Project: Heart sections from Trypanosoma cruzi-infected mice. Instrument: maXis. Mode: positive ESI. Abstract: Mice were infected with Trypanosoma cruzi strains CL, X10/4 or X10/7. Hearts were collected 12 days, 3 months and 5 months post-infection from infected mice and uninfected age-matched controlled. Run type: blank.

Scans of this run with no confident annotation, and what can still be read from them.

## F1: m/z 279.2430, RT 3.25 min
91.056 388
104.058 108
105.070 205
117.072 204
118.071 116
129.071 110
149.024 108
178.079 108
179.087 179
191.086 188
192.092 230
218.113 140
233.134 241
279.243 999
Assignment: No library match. Formula: undetermined.

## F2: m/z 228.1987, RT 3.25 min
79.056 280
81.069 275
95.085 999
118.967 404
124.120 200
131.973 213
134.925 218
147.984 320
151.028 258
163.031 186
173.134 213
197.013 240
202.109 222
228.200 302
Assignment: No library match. Formula: undetermined.

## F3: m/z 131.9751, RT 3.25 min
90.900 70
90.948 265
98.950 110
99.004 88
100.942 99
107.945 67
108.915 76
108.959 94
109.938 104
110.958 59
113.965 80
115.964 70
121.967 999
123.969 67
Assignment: Reads as inorganic or metal-containing ion. A better scan would help confirm this.

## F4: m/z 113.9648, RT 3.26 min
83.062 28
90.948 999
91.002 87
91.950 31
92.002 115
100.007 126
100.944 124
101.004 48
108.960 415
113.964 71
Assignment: Reads as iron adduct ion (FeC2H4NO+).

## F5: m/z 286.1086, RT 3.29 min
93.071 86 C7H9+
111.051 65
146.074 77
147.079 70 C10H11O+
159.083 71
161.068 69
184.114 757 C13H14N+
185.119 126
200.907 66
212.109 434 C14H14NO+
213.118 125
268.097 999 C16H14NO3+
269.100 217
286.108 126 C16H16NO4+ (precursor)
Assignment: Likely formula C16H15NO4 ([M+H]+, ion C16H16NO4+).
Ranked candidates for C16H15NO4 [M+H]+: Coumarin 343, O=C(O)c1cc2cc3c4c(c2oc1=O)CCCN4CCC3, p=49%; something else, p=51%

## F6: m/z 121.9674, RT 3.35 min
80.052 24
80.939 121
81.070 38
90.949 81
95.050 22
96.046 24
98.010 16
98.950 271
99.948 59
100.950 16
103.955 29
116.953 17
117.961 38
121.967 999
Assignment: Reads as inorganic or metal-containing ion.

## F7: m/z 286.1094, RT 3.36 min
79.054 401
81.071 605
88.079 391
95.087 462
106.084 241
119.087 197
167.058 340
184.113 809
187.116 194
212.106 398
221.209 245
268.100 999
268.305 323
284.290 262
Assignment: Tentative composition C16H16NO4+. A better scan would help confirm this. Some main peaks are unassigned, so the spectrum may be mixed.

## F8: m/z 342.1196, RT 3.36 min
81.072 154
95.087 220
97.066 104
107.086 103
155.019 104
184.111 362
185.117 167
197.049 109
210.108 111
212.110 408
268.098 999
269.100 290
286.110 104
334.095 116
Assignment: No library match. Formula: undetermined. Small ions: 107.086 C8H11+, 97.066 C6H9O+.

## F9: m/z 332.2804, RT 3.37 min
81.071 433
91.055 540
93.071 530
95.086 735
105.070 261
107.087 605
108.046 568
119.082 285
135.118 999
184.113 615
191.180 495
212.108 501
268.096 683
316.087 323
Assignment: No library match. Formula: undetermined. Small ions: 107.087 C8H11+, 95.086 C7H11+, 93.071 C7H9+, 91.055 C7H7+, 81.071 C6H9+.

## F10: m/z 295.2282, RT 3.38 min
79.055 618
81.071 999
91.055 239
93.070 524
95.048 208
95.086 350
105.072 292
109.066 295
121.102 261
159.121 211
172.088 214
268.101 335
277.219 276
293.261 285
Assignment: Composition C18H31O3+; not identified further.

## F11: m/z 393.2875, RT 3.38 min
93.070 102 C7H9+
95.087 163 C7H11+
105.069 100 C8H9+
117.071 147 C9H9+
120.088 84
184.111 100 C13H14N+
209.130 167 C11H17N2O2+
218.133 214
268.098 180
292.205 202
293.191 109
302.189 235
376.261 999 C21H34N3O3+
377.267 263
Assignment: [M+NH4]+ of C21H33N3O3; best candidate, uncertain: CC(C)(C)C(=O)Nc1cc(NC(=O)C(C)(C)C)cc(NC(=O)C(C)(C)C)c1. A better scan would help confirm this.
Ranked candidates for C21H33N3O3 [M+NH4]+: CC(C)(C)C(=O)Nc1cc(NC(=O)C(C)(C)C)cc(NC(=O)C(C)(C)C)c1, p=61%; N-[3,5-bis(2-methylbutanoylamino)phenyl]-2-methylbutanamide, CCC(C)C(=O)Nc1cc(NC(=O)C(C)CC)cc(NC(=O)C(C)CC)c1, p=4%; something else, p=35%

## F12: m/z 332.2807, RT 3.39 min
79.055 424 C6H7+
81.072 366 C6H9+
91.055 384 C7H7+
93.070 603 C7H9+
95.086 835 C7H11+
97.067 289
107.087 879 C8H11+
109.102 295 C8H13+
111.082 285 C7H11O+
119.086 280 C9H11+
121.103 380
135.118 999 C10H15+
191.180 308
268.099 379
Assignment: Tentative composition C18H38NO4+.

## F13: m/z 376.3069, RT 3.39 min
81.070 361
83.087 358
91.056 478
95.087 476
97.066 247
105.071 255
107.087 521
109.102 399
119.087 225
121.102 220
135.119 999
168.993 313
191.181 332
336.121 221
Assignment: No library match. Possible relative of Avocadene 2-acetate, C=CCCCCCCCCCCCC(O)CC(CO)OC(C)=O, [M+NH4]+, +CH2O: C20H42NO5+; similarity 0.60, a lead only. Ranked ion formulas (unconfirmed): C20H42NO5+ 0.48. Small ions: 135.119 C10H15+, 121.102 C9H13+, 109.102 C8H13+, 107.087 C8H11+, 95.087 C7H11+, 83.087 C6H11+.

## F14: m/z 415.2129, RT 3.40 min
81.071 100 C6H9+
91.053 70 C7H7+
104.059 50
107.086 223 C8H11+
119.087 999 C9H11+
120.089 69
135.083 54
184.110 69
212.109 71
268.099 458
269.103 82
286.108 87
342.043 45
395.299 72
Assignment: Tentative composition C24H31O6+.

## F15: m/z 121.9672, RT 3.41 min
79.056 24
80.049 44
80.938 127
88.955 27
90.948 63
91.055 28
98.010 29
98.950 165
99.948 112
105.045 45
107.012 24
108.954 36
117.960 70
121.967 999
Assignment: Reads as inorganic or metal-containing ion.

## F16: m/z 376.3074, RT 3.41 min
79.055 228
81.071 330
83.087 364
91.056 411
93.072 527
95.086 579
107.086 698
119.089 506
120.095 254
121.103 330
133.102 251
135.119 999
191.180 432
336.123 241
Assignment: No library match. Formula: undetermined. Small ions: 133.102 C10H13+, 121.103 C9H13+, 107.086 C8H11+, 95.086 C7H11+, 93.072 C7H9+, 83.087 C6H11+, 81.071 C6H9+, 79.055 C6H7+.

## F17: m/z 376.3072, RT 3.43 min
79.055 370 C6H7+
81.071 313 C6H9+
91.057 379
93.070 733 C7H9+
95.087 698 C7H11+
105.071 343 C8H9+
107.086 794 C8H11+
119.087 594 C9H11+
121.104 506
135.117 999 C10H15+
153.128 355 C10H17O+
191.182 347
268.097 297
336.122 389
Assignment: Tentative composition C20H42NO5+.

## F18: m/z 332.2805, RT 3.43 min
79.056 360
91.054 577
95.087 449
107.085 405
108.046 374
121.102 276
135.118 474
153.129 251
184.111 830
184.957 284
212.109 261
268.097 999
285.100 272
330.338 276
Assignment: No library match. Formula: undetermined. Small ions: 121.102 C9H13+, 95.087 C7H11+, 91.054 C7H7+.

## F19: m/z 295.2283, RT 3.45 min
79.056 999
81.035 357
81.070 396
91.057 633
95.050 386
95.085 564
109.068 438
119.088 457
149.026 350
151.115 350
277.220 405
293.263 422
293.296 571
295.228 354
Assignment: Composition C18H31O3+; not identified further. Some main peaks are unassigned, so the spectrum may be mixed.

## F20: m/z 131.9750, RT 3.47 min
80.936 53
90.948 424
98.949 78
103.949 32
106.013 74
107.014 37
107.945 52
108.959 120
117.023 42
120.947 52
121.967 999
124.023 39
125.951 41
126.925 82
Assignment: Reads as inorganic or metal-containing ion.

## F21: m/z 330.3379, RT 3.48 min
81.072 26
83.087 54 C6H11+
88.077 111 C4H10NO+
91.053 46
106.087 49 C4H12NO2+
107.086 32 C8H11+
109.101 26 C8H13+
133.103 24
149.060 39
268.303 46
312.328 117 C20H42NO+
313.332 28
328.306 34
330.338 999 C20H44NO2+ (precursor)
Assignment: Tentative composition C20H44NO2+.
Ranked candidates: eicosanoate, CCCCCCCCCCCCCCCCCCCC(=O)O as [M+NH4]+, p=24%; N,N-dimethyl-Safingol, CCCCCCCCCCCCCCCC(O)C(CO)N(C)C as [M+H]+, p=5%; something else, p=71%

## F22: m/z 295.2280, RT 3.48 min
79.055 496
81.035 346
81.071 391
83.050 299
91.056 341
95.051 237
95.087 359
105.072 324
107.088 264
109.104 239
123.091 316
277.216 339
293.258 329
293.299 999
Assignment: Composition C18H31O3+; not identified further. Some main peaks are unassigned, so the spectrum may be mixed.

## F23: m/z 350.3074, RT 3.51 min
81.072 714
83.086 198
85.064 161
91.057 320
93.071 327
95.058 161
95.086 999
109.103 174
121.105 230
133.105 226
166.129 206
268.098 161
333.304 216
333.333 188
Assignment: Tentative composition C22H40NO2+. Some main peaks are unassigned, so the spectrum may be mixed.

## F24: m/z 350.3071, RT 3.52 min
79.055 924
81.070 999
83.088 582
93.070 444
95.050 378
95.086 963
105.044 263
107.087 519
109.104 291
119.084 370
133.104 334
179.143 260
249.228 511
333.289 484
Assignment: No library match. Ranked ion formulas (unconfirmed): C22H40NO2+ 0.47. Small ions: 107.087 C8H11+, 95.086 C7H11+, 81.070 C6H9+, 79.055 C6H7+.

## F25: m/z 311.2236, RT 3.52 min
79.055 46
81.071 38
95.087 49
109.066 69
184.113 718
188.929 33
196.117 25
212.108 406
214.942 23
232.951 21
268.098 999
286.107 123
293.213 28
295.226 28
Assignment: Tentative composition C18H31O4+. A better scan would help confirm this. Some main peaks are unassigned, so the spectrum may be mixed.

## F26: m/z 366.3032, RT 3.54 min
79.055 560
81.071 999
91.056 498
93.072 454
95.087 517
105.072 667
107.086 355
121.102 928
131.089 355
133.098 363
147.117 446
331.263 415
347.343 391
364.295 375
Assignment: Tentative composition C22H40NO3+. Some main peaks are unassigned, so the spectrum may be mixed.

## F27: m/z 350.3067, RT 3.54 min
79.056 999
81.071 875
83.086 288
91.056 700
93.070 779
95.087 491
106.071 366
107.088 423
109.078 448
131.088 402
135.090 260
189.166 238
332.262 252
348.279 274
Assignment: Tentative composition C22H40NO2+. Some main peaks are unassigned, so the spectrum may be mixed.

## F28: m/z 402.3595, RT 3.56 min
79.054 37
81.070 78 C6H9+
88.077 47 C4H10NO+
91.054 37
113.960 44
121.101 56 C9H13+
171.011 52
268.095 64
283.266 999 C18H35O2+
284.270 214
296.294 64 C19H38NO+
340.358 49 C22H46NO+
400.336 39
402.361 137 C23H48NO4+ (precursor)
Assignment: Tentatively 2-hexadecanoyloxyethyl-bis(2-hydroxyethyl)-methylazanium, CCCCCCCCCCCCCCCC(=O)OCC[N+](C)(CCO)CCO or a related isomer (C23H48NO4, [M]+). A better scan would help confirm this.
Ranked candidates: 2-hexadecanoyloxyethyl-bis(2-hydroxyethyl)-methylazanium, CCCCCCCCCCCCCCCC(=O)OCC[N+](C)(CCO)CCO as [M]+, p=60%; 2-[2-[2-(methylamino)ethoxy]ethoxy]ethyl hexadecanoate, CCCCCCCCCCCCCCCC(=O)OCCOCCOCCNC as [M+H]+, p=3%; something else, p=37%

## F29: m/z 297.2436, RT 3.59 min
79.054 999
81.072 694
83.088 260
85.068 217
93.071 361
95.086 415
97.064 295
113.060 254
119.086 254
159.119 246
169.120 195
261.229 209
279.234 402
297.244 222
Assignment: Tentative composition C18H33O3+. Some main peaks are unassigned, so the spectrum may be mixed.
